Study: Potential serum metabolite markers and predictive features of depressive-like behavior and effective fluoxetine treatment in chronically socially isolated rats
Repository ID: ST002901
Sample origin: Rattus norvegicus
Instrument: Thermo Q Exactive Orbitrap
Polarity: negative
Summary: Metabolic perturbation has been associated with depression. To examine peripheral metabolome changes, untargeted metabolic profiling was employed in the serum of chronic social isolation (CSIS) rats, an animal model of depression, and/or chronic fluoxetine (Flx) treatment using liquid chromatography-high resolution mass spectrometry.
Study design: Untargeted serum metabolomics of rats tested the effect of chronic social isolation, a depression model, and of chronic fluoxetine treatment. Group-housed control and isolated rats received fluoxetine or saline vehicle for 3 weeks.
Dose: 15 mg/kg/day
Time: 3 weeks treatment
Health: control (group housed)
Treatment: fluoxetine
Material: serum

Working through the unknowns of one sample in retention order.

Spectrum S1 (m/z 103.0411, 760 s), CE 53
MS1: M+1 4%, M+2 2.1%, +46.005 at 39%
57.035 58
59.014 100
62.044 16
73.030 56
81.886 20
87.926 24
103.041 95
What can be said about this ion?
Formula: undetermined. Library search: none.

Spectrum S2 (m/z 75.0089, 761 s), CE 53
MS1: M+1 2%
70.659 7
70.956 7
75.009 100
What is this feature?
Best ion formula, uncertain: C2H3O3-. May be an in-source fragment.

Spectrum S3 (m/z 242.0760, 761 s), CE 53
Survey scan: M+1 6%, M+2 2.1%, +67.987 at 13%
58.340 3
58.791 3
63.668 3
67.687 3
73.636 3
95.589 4
113.504 3
123.434 4
131.084 100 C5H11N2O2-
174.089 12 C6H12N3O3-
Which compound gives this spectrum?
Best ion formula, uncertain: C7H13N3NaO5-. Another ion of the same compound would help confirm this. Confidence 0.67.

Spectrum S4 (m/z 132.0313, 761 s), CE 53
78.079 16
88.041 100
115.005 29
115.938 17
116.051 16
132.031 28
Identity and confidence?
Neutral losses: CO2 to 88.041. Formula: undetermined. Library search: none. The spectrum may be mixed.

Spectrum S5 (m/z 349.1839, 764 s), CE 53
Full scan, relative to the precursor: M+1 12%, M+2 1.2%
91.973 5
91.977 5
131.084 100 C5H11N2O2-
174.089 32 C6H12N3O3-
280.847 4
293.319 4
Which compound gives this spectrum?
Composition C12H25N6O6-; not identified further. A better scan would help confirm this. Confidence 0.98.

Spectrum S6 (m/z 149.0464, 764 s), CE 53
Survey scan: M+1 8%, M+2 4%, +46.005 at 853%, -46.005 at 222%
71.014 46 C3H3O2-
76.970 46
84.917 31
89.025 100 C3H5O3-
92.916 28
149.047 62 C5H9O5- (precursor)
Best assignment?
Best ion formula, uncertain: C5H9O5-. Confidence 0.72.

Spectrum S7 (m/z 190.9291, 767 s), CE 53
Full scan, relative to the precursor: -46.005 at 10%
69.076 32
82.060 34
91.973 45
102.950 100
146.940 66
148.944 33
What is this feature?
Reads as inorganic or metal-containing ion. Confidence 0.80.

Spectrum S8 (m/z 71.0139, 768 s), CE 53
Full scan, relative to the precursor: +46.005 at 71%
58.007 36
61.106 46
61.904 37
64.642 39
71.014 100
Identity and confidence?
Best ion formula, uncertain: C3H3O2-. May be an in-source fragment.

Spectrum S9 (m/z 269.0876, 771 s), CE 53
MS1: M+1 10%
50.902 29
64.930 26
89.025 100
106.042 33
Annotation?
Best ion formula, uncertain: C9H18NO6S-. The selected precursor is its M+1 isotope peak. Confidence 0.52.

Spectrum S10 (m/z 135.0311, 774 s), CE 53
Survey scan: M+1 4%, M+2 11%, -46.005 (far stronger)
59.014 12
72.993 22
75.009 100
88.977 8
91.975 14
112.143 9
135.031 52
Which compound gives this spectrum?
Formula: undetermined. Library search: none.

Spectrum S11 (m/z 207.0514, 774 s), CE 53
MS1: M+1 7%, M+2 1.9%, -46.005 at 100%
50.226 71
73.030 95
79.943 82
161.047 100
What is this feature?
Composition C7H11O7-; not identified further. A better scan would help confirm this.

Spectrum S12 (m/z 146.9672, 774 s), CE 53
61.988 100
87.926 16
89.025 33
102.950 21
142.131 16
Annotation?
Reads as inorganic or metal-containing ion. Confidence 0.80. The spectrum may be mixed.

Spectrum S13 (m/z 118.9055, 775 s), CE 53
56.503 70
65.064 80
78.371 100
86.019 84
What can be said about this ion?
Reads as inorganic or metal-containing ion. A better scan would help confirm this. Confidence 0.78. The spectrum may be mixed.

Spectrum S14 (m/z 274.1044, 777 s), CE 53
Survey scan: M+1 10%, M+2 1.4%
50.949 16
58.030 30 C2H4NO-
73.890 19
74.025 24 C2H4NO2-
84.046 29 C4H6NO-
109.042 34
127.053 47
128.037 96 C5H6NO3-
131.919 21
143.899 21
145.063 100 C5H9N2O3-
256.094 46 C10H14N3O5-
274.105 51 C10H16N3O6- (precursor)
Annotation?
Ion C10H16N3O6-, likely [M-H]- of C10H17N3O6; structure open. A better scan would help confirm this. Confidence 0.85.
Ranked candidates for C10H17N3O6 [M-H]-: gamma-Glutamylglutamine, NC(=O)CCC(NC(=O)CCC(N)C(=O)O)C(=O)O, p=28%; something else, p=72%

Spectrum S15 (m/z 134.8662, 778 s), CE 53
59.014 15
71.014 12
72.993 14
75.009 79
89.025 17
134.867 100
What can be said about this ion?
Formula: undetermined. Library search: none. The spectrum may be mixed.

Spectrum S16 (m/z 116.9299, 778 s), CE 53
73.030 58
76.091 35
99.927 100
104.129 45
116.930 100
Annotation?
Reads as inorganic or metal-containing ion. A better scan would help confirm this. Confidence 0.78. The spectrum may be mixed.

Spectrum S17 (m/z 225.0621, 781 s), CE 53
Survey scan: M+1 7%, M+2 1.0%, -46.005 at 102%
59.014 100 C2H3O2-
71.014 53 C3H3O2-
89.025 55 C3H5O3-
106.091 38
144.902 41
170.099 47
183.079 40
Identity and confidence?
Best ion formula, uncertain: C8H9N4O4-. Another ion of the same compound would help confirm this. Confidence 0.86.

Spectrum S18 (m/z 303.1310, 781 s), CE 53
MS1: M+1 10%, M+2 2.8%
55.012 11
91.977 14
128.037 47 C5H6NO3-
131.084 100 C5H11N2O2-
174.089 14 C6H12N3O3-
198.124 16
231.094 17
303.131 41 C11H19N4O6- (precursor)
What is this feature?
Best ion formula, uncertain: C11H19N4O6-. A better scan would help confirm this. Confidence 0.70.
Ranked candidates for C11H20N4O6 [M-H]-: gamma-glutamylcitrulline, NC(=O)NCCCC(NC(=O)CCC(N)C(=O)O)C(=O)O, p=27%; nopaline, N=C(NCCCC(N)C(=O)O)NC(CCC(=O)O)C(=O)O, p=3%; something else, p=70%

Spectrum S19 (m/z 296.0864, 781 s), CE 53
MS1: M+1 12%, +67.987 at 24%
127.053 16
128.037 88 C5H6NO3-
167.044 19 C5H8N2NaO3-
179.110 12
204.186 13
234.086 21
278.077 22 C10H13N3NaO5-
296.087 100 C10H15N3NaO6- (precursor)
Identity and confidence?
Best ion formula, uncertain: C10H15N3NaO6-. Another ion of the same compound would help confirm this. Confidence 0.86.

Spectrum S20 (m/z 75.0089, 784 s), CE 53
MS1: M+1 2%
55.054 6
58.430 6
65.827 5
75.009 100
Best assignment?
Composition C2H3O3-; not identified further. A better scan would help confirm this.

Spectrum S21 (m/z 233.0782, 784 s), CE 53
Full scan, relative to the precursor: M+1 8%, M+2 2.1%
54.994 11
58.085 13
74.025 66 C2H4NO2-
84.046 17 C4H6NO-
97.977 14
104.037 57 C3H6NO3-
128.037 100
141.068 22 C6H9N2O2-
168.875 13
233.077 19 C8H13N2O6- (precursor)
Identity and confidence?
Composition C8H13N2O6-; not identified further. Confidence 0.99.

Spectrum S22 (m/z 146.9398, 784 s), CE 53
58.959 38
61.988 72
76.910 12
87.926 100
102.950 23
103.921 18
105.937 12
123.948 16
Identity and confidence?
Reads as inorganic or metal-containing ion. Confidence 0.80. The spectrum may be mixed.

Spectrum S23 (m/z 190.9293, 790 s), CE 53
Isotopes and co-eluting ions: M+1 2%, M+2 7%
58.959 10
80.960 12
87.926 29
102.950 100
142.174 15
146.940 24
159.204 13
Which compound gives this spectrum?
Reads as inorganic or metal-containing ion. Confidence 0.80.

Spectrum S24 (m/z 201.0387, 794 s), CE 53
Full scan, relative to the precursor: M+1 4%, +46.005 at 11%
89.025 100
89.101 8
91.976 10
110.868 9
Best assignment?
Best ion formula, uncertain: C7H6N4NaO2-. Another ion of the same compound would help confirm this. Confidence 0.81.

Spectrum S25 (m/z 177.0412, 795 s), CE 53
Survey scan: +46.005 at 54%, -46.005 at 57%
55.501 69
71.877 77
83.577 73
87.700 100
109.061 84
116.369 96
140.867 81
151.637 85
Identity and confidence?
Best ion formula, uncertain: C7H5N4O2-. Some main peaks are unassigned, so the spectrum may be mixed.

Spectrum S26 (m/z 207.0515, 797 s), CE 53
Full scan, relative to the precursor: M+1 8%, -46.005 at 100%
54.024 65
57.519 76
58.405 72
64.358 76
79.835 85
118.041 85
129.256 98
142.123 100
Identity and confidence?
Best ion formula, uncertain: C7H11O7-. A better scan would help confirm this. Some main peaks are unassigned, so the spectrum may be mixed.

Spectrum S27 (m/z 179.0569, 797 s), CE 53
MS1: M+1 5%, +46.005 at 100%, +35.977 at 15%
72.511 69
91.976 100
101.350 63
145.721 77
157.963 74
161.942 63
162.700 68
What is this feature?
Composition C7H7N4O2-; not identified further. A better scan would help confirm this. Some main peaks are unassigned, so the spectrum may be mixed.

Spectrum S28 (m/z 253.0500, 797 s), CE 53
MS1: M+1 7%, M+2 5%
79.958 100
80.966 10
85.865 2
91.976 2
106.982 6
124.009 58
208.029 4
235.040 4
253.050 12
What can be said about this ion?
Probably not a sample metabolite as such: calcium adduct ion, CaC9H13N2O4-. Confidence 0.68.

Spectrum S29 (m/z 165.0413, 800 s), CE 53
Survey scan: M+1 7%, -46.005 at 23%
59.014 22 C2H3O2-
72.994 20 C2HO3-
75.009 100 C2H3O3-
91.976 27
99.888 22
102.141 20
134.038 20
165.042 68 C5H9O6- (precursor)
What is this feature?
Best ion formula, uncertain: C5H9O6-. Confidence 0.81.
